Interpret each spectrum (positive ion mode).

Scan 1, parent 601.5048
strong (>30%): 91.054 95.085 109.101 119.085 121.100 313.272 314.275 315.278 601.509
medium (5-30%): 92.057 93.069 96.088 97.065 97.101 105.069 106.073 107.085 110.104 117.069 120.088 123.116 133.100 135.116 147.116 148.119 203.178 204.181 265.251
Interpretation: By mass alone: 123.116 C9H15+, 121.100 C9H13+, 119.085 C9H11+, 109.101 C8H13+, 105.069 C8H9+, 95.085 C7H11+, 93.069 C7H9+, 91.054 C7H7+. Often a marker: 91.054 (benzyl or tropylium); isomers are possible. It comes off at 43.8 min.

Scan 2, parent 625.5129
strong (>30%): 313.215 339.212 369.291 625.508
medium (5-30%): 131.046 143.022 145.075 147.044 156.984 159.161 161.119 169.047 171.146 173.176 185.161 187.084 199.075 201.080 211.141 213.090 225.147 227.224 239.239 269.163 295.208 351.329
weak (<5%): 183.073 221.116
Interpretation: Composition C41H69O4+; not identified further. This scan alone may not settle the call. It comes off at 43.9 min.

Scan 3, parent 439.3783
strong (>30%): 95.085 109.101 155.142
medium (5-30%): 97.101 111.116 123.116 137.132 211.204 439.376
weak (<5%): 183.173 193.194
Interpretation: By mass alone: 137.132 C10H17+, 123.116 C9H15+, 111.116 C8H15+, 109.101 C8H13+, 97.101 C7H13+, 95.085 C7H11+. It comes off at 44.1 min.

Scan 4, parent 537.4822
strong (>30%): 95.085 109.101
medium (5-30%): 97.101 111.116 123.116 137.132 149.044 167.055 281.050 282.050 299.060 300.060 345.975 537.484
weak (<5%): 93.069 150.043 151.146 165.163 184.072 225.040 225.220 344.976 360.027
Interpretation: Main product ions: 137.132 C10H17+, 123.116 C9H15+, 111.116 C8H15+, 109.101 C8H13+, 97.101 C7H13+, 95.085 C7H11+. Tentative composition C34H65O4+. It comes off at 44.0 min.

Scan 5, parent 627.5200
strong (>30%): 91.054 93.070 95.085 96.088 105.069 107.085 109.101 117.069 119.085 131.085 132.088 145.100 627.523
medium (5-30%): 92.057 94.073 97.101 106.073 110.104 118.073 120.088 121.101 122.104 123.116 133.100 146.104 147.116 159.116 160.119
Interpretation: By mass alone: 131.085 C10H11+, 119.085 C9H11+, 117.069 C9H9+, 109.101 C8H13+, 105.069 C8H9+, 95.085 C7H11+, 93.070 C7H9+, 91.054 C7H7+. Often a marker: 91.054 (benzyl or tropylium); isomers are possible. It comes off at 44.4 min.

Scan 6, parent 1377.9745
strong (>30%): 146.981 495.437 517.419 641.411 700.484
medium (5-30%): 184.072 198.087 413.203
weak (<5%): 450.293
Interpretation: Tentative composition C72H144N2NaO16P2+. It comes off at 45.0 min.

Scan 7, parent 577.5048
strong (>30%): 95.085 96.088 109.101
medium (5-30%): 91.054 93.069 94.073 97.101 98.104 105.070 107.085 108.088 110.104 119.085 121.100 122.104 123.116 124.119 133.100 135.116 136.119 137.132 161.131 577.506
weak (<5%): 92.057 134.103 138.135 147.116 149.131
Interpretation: By mass alone: 135.116 C10H15+, 123.116 C9H15+, 121.100 C9H13+, 109.101 C8H13+, 107.085 C8H11+, 97.101 C7H13+, 95.085 C7H11+, 93.069 C7H9+. It comes off at 43.5 min.

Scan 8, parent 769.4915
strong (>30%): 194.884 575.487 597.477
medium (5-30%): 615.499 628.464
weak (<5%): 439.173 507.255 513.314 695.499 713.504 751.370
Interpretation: Tentative composition C40H75NaO10P+. It comes off at 43.9 min.

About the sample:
Organism or sample type: Mus musculus
Material: lung
Method: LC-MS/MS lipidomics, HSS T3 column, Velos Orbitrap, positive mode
Strain: C57BL/6J
Data set: Lipidomics reveals dramatic lipid compositional changes in the maturing postnatal lung
MassIVE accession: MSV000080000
